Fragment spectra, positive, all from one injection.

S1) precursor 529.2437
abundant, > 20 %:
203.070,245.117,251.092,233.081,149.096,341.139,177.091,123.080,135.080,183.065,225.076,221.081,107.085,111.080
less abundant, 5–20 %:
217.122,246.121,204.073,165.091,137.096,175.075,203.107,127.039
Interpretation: Candidate ion formulas, none certain: C29H37O9+ 0.66. If C29H37O9+: peaks explained: 341.139 C20H21O5+, 251.092 C13H15O5+, 245.117 C15H17O3+, 233.081 C13H13O4+, 225.076 C11H13O5+, 221.081 C12H13O4+, 217.122 C14H17O2+, 203.107 C13H15O2+, 203.070 C12H11O3+, 183.065 C9H11O4+, 177.091 C11H13O2+, 175.075 C11H11O2+, 165.091 C10H13O2+, 149.096 C10H13O+, 137.096 C9H13O+, 135.080 C9H11O+, 127.039 C6H7O3+, 123.080 C8H11O+, 111.080 C7H11O+, 107.085 C8H11+. Elutes at 293 s.

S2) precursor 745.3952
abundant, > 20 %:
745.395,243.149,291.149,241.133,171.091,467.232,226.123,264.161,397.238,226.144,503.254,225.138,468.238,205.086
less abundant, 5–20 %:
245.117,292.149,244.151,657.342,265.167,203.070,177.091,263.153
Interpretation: Candidate ion formulas, none certain: C45H53N4O6+ 0.11. Fragments with one fitting formula: 171.091 C11H11N2+. Elutes at 279 s.

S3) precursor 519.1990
abundant, > 20 %:
285.110,257.079,519.199 [C28H32NaO8+ precursor]
less abundant, 5–20 %:
286.114,311.055 [C17H11O6+],184.073,233.081 [C13H13O4+],289.071 [C15H13O6+],251.093,259.060 [C14H11O5+],177.091 [C11H13O2+],258.082
low abundance, ≤ 5 %:
227.154,203.068 [C10H12NaO3+],233.116 [C14H17O3+],245.117,457.198,517.220,475.205,473.231,205.086,191.106
Interpretation: Tentative composition C28H32NaO8+. Estimated probability 0.51. Elutes at 289 s.

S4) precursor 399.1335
abundant, > 20 %:
341.092 [C21H13N2O3+],356.115 [C22H16N2O3+•],313.097 [C20H13N2O2+],371.139 [C23H19N2O3+],342.095,357.118
less abundant, 5–20 %:
285.101 [C19H13N2O+],314.100,372.142,171.067,355.108 [C22H15N2O3+],328.120,399.134 [C24H19N2O4+ precursor],384.110,327.112 [C21H15N2O2+],338.104
low abundance, ≤ 5 %:
158.059 [C10H8NO+],257.107 [C18H13N2+],182.059 [C12H8NO+],339.111 [C22H15N2O2+],143.072,286.107
Interpretation: Tentative composition C24H19N2O4+. Estimated probability 0.86. Elutes at 268 s.

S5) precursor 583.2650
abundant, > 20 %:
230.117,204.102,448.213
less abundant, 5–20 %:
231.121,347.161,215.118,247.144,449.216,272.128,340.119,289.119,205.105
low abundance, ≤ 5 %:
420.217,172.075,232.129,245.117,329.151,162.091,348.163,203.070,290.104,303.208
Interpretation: Candidate ion formulas, none certain: C31H39N2O9+ 0.09. Elutes at 284 s.

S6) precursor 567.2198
abundant, > 20 %:
273.073,549.209 [C29H34NaO9+],567.222 [C29H36NaO10+ precursor],233.082 [C13H13O4+],531.198,251.091 [C13H15O5+],550.215,274.076
less abundant, 5–20 %:
255.063,299.089,505.222,259.095 [C15H15O4+],532.205,299.123 [C16H20NaO4+],297.075 [C17H13O5+],499.172,204.102,565.240,285.110,473.196 [C29H29O6+],289.105,234.083
Interpretation: Tentative composition C29H36NaO10+. Estimated probability 0.84. Elutes at 291 s.

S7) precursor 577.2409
abundant, > 20 %:
285.110 [C15H18NaO4+],315.120,577.241 [C31H38NaO9+ precursor]
less abundant, 5–20 %:
286.113,316.124,533.251 [C30H38NaO7+]
low abundance, ≤ 5 %:
443.183,534.255,287.116,283.094,483.214
Interpretation: Tentative composition C31H38NaO9+. Estimated probability 0.51. Elutes at 301 s.

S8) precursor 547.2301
abundant, > 20 %:
285.109 [C15H18NaO4+],233.080 [C13H13O4+],251.091 [C13H15O5+],315.067
less abundant, 5–20 %:
286.113,314.070,252.093,234.084,533.292,245.116 [C15H17O3+],297.159,177.091 [C11H13O2+],316.069,203.069 [C12H11O3+],257.081 [C15H13O4+],465.167,459.181 [C28H27O6+],529.231,477.190 [C28H29O7+]
low abundance, ≤ 5 %:
205.085 [C12H13O3+],248.091,284.164
Interpretation: Tentative composition C30H36NaO8+. Estimated probability 0.80. Elutes at 280 s.

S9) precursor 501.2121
abundant, > 20 %:
219.101 [C13H15O3+],261.112 [C15H17O4+],149.096 [C10H13O+],177.091 [C11H13O2+]
less abundant, 5–20 %:
285.110 [C17H17O4+],409.200 [C25H29O5+],220.105,419.186 [C26H27O5+],191.107 [C12H15O2+],203.070 [C12H11O3+],233.117 [C14H17O3+],367.155 [C22H23O5+],437.196 [C26H29O6+],262.116,245.118 [C15H17O3+],217.123,391.190 [C25H27O4+],287.128 [C17H19O4+],381.205 [C24H29O4+],150.100,233.081 [C13H13O4+],455.205 [C26H31O7+]
Interpretation: Tentative composition C27H33O9+. Estimated probability 0.81. Elutes at 300 s.

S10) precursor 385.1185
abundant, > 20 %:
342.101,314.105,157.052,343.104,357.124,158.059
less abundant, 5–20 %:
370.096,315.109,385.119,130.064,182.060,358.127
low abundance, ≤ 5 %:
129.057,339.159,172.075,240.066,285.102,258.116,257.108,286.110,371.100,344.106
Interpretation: Candidate ion formulas, none certain: C23H17N2O4+ 0.78. Top candidate: [M+H]+ of C23H16N2O4. If C23H17N2O4+: fragments: 357.124 C22H17N2O3+, 182.060 C12H8NO+, 158.059 C10H8NO+, 130.064 C9H8N+. Losses from the precursor: CO to 357.124. Elutes at 259 s.

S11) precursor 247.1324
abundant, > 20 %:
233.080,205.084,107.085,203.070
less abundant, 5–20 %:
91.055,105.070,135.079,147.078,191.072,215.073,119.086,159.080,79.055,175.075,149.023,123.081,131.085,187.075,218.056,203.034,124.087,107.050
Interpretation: Ion formula C15H19O3+; adduct and structure open. Elutes at 283 s.

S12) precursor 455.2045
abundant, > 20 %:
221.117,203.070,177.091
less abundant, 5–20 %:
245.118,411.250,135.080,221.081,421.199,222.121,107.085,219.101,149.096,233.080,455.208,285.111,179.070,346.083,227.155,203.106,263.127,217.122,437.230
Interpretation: Candidate ion formulas, none certain: C26H31O7+ 0.23. Fragments with one fitting formula: 107.085 C8H11+. Elutes at 285 s.

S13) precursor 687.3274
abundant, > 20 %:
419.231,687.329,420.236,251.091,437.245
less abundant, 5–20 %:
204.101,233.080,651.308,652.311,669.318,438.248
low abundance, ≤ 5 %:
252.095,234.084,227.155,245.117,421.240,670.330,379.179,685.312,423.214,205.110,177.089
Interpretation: Candidate ion formulas, none certain: C39H47N2O9+ 0.23. Losses from the precursor: 2 H2O to 651.308. Elutes at 300 s.

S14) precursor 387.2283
abundant, > 20 %:
204.102 [C12H14NO2+],172.075 [C11H10NO+],162.091 [C10H12NO+],173.082 [C11H11NO+•],176.107 [C11H14NO+],190.085 [C11H12NO2+]
less abundant, 5–20 %:
145.064 [C10H9O+],205.106,144.080 [C10H10N+],147.068 [C9H9NO+•],189.078 [C11H11NO2+•],161.084,342.100,174.089,158.096 [C11H12N+],206.116 [C12H16NO2+],160.076 [C10H10NO+],159.080 [C11H11O+],134.059 [C8H8NO+]
low abundance, ≤ 5 %:
163.093,143.073,148.112
Interpretation: Tentative composition C22H31N2O4+. Estimated probability 0.60. Elutes at 303 s.

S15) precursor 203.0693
abundant, > 20 %:
91.054 [C7H7+],107.085,105.069 [C8H9+],118.040 [C8H6O+•],79.054 [C6H7+],174.031 [C10H6O3+•],128.061 [C10H8+•],129.068,146.036 [C9H6O2+•]
less abundant, 5–20 %:
203.071 [C12H11O3+ precursor],115.053 [C9H7+],119.059,149.023 [C8H5O3+],160.051 [C10H8O2+•],131.048 [C9H7O+],105.042,132.056,68.998 [C3HO2+],155.060,77.038 [C6H5+],147.079 [C10H11O+],103.054 [C8H7+]
Interpretation: Tentative composition C12H11O3+. Estimated probability 0.89. Elutes at 278 s.

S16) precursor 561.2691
abundant, > 20 %:
421.201,177.090 [C11H13O2+],205.085 [C12H13O3+],245.117 [C15H17O3+],323.165 [C21H23O3+],203.070 [C12H11O3+],217.122 [C14H17O2+],233.080 [C13H13O4+],393.206 [C25H29O4+],422.205,135.080 [C9H11O+],313.106 [C18H17O5+],189.127 [C13H17O+]
less abundant, 5–20 %:
251.091 [C13H15O5+],311.174,149.096 [C10H13O+],107.085 [C8H11+],439.211 [C26H31O6+],221.079 [C12H13O4+],403.190,149.059 [C9H9O2+],375.197
Interpretation: Tentative composition C30H41O10+. Estimated probability 0.61. Elutes at 272 s.
Ranked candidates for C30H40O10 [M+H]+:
- aspergilloid A, CC(C)C1CCC2=C(C(=O)OC2)C1C=C(CO)C(=O)OCC1(O)CCC(C(C)C)C2C=C(C(=O)O)COC(=O)C21 (0.15)
- Divirensol G, CC(C)C1CCC2=C(C(=O)OC2)C1C=C(CO)C(=O)OC12CCC(C(C)C)C(C=C(CO)C(=O)O)C1C(=O)OC2 (0.05)
- CC(C)C1CCC(O)(COC(=O)C2=CC3C(C(C)C)CCC4(CO4)C3C(=O)OC2)C2C(=O)OCC(C(=O)O)=CC12 (0.03)
- other (0.77)

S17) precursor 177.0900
abundant, > 20 %:
91.054 [C7H7+],121.064 [C8H9O+],115.053 [C9H7+],79.054 [C6H7+],105.044,105.069 [C8H9+],116.061 [C9H8+•],107.048 [C7H7O+],135.043 [C8H7O2+],133.063,77.038 [C6H5+],147.043 [C9H7O2+],103.054 [C8H7+],131.084 [C10H11+]
less abundant, 5–20 %:
119.049 [C8H7O+],95.048 [C6H7O+],134.073 [C9H10O+•],129.069 [C10H9+],148.050,122.036 [C7H6O2+•],94.042 [C6H6O+•],117.068
Interpretation: Tentative composition C11H13O2+. Estimated probability 0.87. Elutes at 278 s.

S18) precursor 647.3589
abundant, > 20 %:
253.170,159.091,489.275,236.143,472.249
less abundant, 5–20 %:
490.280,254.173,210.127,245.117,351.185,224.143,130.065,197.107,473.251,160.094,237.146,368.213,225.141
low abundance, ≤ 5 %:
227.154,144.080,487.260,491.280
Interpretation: Candidate ion formulas, none certain: C40H47N4O4+ 0.12. Fragments with one fitting formula: 159.091 C10H11N2+, 130.065 C9H8N+. Possible markers: 159.091 (tryptophan immonium). Elutes at 270 s.

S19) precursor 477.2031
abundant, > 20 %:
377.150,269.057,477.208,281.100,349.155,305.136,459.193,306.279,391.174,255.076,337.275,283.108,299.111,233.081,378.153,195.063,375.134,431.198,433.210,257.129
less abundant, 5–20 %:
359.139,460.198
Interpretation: Losses from the precursor: H2O to 459.193, CH2O2 to 431.198. Elutes at 288 s.

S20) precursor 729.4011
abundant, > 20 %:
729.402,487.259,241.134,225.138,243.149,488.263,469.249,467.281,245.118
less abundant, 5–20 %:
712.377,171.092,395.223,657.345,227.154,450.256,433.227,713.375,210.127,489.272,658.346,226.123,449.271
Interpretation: Candidate ion formulas, none certain: C45H53N4O5+ 0.57; C33H57N6O12+ 0.09. Top candidate: [M+H]+ of C45H52N4O5. If C45H53N4O5+: assigned ions: 657.345 C41H45N4O4+, 489.272 C30H37N2O4+, 467.281 C30H35N4O+, 433.227 C30H29N2O+, 245.118 C15H17O3+, 243.149 C15H19N2O+, 241.134 C15H17N2O+, 227.154 C15H19N2+, 226.123 C15H16NO+, 225.138 C15H17N2+, 210.127 C15H16N+, 171.092 C11H11N2+. Elutes at 261 s.

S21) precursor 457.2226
abundant, > 20 %:
137.096 [C9H13O+],221.117 [C13H17O3+],137.059 [C8H9O2+],203.070 [C12H11O3+],455.244,233.081 [C13H13O4+],411.251,177.091 [C11H13O2+],135.080 [C9H11O+],179.108,109.100 [C8H13+]
less abundant, 5–20 %:
207.102 [C12H15O3+],221.084,245.119,437.229,204.103,138.101,346.087,289.070 [C15H13O6+],107.086 [C8H11+],205.084 [C12H13O3+],219.103
Interpretation: Tentative composition C26H33O7+. Estimated probability 0.83. Elutes at 287 s.

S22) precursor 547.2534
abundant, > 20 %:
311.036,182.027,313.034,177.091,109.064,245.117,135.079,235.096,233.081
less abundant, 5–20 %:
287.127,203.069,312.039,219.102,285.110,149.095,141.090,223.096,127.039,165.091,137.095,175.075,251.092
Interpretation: Fragments with one fitting formula: 127.039 C6H7O3+. Elutes at 269 s.

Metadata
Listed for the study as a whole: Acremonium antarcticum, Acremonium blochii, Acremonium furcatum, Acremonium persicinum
Mass spectrometer: impact HD
Study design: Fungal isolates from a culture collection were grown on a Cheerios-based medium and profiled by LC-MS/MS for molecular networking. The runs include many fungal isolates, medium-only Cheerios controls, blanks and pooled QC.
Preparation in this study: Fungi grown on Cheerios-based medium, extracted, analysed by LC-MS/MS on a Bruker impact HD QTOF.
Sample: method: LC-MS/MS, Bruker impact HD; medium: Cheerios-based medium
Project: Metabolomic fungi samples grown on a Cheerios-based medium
